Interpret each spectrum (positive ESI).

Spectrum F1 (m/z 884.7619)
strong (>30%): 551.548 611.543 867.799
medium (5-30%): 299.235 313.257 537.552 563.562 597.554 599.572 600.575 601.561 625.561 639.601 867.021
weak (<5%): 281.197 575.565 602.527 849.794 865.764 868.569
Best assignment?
Best ion formula, uncertain: C56H102NO6+. Elutes at 69.5 min.

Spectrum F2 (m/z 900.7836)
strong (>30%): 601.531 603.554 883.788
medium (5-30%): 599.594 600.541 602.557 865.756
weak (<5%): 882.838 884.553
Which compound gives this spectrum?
Best ion formula, uncertain: C57H104NO6+. The selected precursor is its M+2 isotope peak. Elutes at 69.4 min.

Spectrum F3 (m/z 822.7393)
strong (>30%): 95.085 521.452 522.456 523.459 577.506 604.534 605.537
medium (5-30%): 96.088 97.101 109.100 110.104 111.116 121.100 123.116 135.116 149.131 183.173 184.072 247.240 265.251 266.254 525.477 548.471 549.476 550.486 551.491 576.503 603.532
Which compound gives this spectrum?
Best ion formula, uncertain: C51H98NO6+. The selected precursor is its M+2 isotope peak. Elutes at 69.1 min.

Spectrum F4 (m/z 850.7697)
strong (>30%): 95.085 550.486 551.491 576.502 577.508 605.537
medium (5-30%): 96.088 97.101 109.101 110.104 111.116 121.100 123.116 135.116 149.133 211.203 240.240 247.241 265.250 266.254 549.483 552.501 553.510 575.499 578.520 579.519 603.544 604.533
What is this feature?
Best ion formula, uncertain: C53H102NO6+. The selected precursor is its M+2 isotope peak. Elutes at 69.9 min.

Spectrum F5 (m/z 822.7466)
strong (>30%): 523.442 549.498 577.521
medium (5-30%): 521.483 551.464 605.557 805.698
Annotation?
Ion formula C51H100NO6+; adduct and structure open. This scan alone may not settle the call. Elutes at 70.0 min.

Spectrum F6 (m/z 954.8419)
strong (>30%): 100.075 212.221 303.265 [C21H35O+] 321.275 [C21H37O2+] 321.661 331.260 [C22H35O2+] 332.265 362.303 [C23H40NO2+] 396.095 488.327 575.498 [C37H67O4+] 624.505 [C41H68O4+•] 626.521 [C41H70O4+•] 640.803 726.047
medium (5-30%): 146.927 199.066 270.064 455.407 [C28H55O4+] 816.917
What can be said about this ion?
Best ion formula, uncertain: C61H112NO6+. Class: Glycerolipids. Elutes at 69.5 min.

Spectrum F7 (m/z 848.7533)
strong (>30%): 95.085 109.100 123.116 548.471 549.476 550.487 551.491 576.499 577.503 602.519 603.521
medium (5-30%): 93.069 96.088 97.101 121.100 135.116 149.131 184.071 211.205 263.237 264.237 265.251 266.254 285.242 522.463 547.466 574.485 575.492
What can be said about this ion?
Best ion formula, uncertain: C53H100NO6+. The selected precursor is its M+2 isotope peak. Elutes at 69.2 min.

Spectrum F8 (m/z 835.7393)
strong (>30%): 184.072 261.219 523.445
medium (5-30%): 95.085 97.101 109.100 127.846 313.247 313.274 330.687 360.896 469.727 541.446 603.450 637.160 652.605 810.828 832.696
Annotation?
By mass alone: 109.100 C8H13+, 97.101 C7H13+, 95.085 C7H11+. Elutes at 69.0 min.

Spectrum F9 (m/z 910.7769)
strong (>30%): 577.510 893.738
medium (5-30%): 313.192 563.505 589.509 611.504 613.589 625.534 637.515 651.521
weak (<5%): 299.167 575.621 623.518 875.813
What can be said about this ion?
Ion formula C58H104NO6+; adduct and structure open. Elutes at 69.5 min.

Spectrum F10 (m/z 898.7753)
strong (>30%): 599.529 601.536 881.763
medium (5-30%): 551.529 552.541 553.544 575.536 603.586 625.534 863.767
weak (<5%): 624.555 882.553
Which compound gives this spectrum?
Best ion formula, uncertain: C57H104NO6+. Elutes at 69.6 min.

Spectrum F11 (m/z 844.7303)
strong (>30%): 523.457 827.670
medium (5-30%): 287.166 [C21H21N+•] 543.415 571.457 [C36H61NO4+•] 577.511 599.484 [C38H65NO4+•] 627.490
weak (<5%): 269.155
Which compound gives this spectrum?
Ion formula C53H98NO6+; adduct and structure open. This scan alone may not settle the call. Elutes at 69.1 min.

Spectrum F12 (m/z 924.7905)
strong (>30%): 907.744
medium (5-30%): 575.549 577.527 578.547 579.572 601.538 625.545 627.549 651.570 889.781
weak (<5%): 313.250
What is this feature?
Best ion formula, uncertain: C59H106NO6+. This scan alone may not settle the call. Elutes at 69.8 min.

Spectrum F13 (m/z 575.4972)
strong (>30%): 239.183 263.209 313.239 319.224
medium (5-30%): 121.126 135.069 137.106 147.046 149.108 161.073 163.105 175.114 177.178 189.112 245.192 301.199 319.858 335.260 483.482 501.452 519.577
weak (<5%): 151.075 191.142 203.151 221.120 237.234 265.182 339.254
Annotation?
Ion formula C37H67O4+; adduct and structure open. This scan alone may not settle the call. Elutes at 70.1 min.

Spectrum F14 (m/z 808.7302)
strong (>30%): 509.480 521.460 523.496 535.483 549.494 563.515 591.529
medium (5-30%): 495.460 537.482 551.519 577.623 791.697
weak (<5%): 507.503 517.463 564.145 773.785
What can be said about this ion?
Best ion formula, uncertain: C50H98NO6+. Elutes at 69.5 min.

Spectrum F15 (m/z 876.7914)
strong (>30%): 100.111
medium (5-30%): 184.072 [C9H12O4+•] 305.280 364.320 [C23H42NO2+] 523.471 [C33H63O4+] 598.485 620.467 626.520 648.500
weak (<5%): 95.085 [C7H11+] 97.942 100.076 168.813 297.284 310.048 329.930 430.896 495.427 524.475 625.505
Which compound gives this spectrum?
Best ion formula, uncertain: C55H106NO6+. This scan alone may not settle the call. Elutes at 69.0 min.

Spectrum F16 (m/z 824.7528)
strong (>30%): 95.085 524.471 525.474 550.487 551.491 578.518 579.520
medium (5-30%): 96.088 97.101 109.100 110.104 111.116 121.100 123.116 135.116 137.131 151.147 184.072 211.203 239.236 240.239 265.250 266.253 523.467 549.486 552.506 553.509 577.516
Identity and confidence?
By mass alone: 151.147 C11H19+, 137.131 C10H17+, 135.116 C10H15+, 123.116 C9H15+, 121.100 C9H13+, 111.116 C8H15+, 109.100 C8H13+, 97.101 C7H13+, 95.085 C7H11+. Elutes at 69.8 min.

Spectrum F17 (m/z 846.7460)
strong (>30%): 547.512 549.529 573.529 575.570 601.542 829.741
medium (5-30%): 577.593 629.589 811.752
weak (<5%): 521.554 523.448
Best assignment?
Best ion formula, uncertain: C53H100NO6+. Elutes at 69.3 min.

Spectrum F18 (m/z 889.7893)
strong (>30%): 95.086 [C7H11+] 109.101 [C8H13+] 133.099 313.251 [C22H33O+] 551.473 [C33H63N2O4+]
medium (5-30%): 90.905 97.100 [C7H13+] 147.116 [C11H15+] 199.146 [C15H19+] 221.745 512.082 577.505 [C36H67NO4+•] 581.860 634.111 840.179
Annotation?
Best ion formula, uncertain: C55H105N2O6+. Another ion of the same compound would help confirm this. Elutes at 70.0 min.

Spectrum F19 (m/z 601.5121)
strong (>30%): 95.085 [C7H11+] 109.101 [C8H13+] 121.100 [C9H13+] 123.116 [C9H15+] 135.116 [C10H15+] 601.514 [C39H69O4+ precursor]
medium (5-30%): 91.054 [C7H7+] 93.069 [C7H9+] 97.101 [C7H13+] 105.069 [C8H9+] 107.085 [C8H11+] 111.116 [C8H15+] 119.085 [C9H11+] 133.100 [C10H13+] 137.132 [C10H17+] 147.116 [C11H15+] 149.131 [C11H17+] 151.147 [C11H19+] 153.126 [C10H17O+] 161.131 [C12H17+] 163.147 [C12H19+] 175.147 [C13H19+] 177.163 [C13H21+] 245.225 [C18H29+] 247.240 [C18H31+] 263.235 [C18H31O+] 265.251 [C18H33O+]
weak (<5%): 189.162 [C14H21+]
Annotation?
C39H69O4+; most likely C39H70O5 as [M+H-H2O]+. No structure assigned. Elutes at 69.5 min.

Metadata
Species: Mus musculus
Preparation in this study: Modified Folch chloroform-methanol-water extraction; lipid layer in methanol; nanoUPLC HSS T3 column, 90 min gradient; Velos Orbitrap, HCD and CID, positive mode.
Sample: method: LC-MS/MS lipidomics, HSS T3 column, Velos Orbitrap, positive mode; strain: C57BL/6J; material: lung
Study: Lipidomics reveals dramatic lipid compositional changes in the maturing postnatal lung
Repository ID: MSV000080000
